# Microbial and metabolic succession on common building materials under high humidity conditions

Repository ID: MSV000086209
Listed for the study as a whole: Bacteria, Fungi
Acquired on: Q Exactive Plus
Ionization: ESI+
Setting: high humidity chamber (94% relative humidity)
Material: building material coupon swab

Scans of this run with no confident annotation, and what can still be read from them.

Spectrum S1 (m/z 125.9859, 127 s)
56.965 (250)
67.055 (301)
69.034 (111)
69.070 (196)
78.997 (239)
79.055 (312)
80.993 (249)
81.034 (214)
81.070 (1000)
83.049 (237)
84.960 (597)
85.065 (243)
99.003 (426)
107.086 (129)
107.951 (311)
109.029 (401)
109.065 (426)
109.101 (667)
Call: Formula: undetermined. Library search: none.

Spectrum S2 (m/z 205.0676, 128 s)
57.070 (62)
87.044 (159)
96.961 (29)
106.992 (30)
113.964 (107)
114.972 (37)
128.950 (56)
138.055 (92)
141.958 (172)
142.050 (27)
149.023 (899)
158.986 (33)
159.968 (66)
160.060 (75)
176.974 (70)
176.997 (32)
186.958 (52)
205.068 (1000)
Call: Ion formula probably C6H14NaO6+. A better scan would help confirm this. Some main peaks are unassigned, so the spectrum may be mixed.

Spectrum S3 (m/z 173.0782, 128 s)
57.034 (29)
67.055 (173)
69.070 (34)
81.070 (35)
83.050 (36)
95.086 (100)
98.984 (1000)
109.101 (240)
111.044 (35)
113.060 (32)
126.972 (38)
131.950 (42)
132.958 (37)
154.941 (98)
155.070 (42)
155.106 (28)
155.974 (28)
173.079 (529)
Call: Ion formula probably C6H14NaO4+. A better scan would help confirm this. Some main peaks are unassigned, so the spectrum may be mixed.
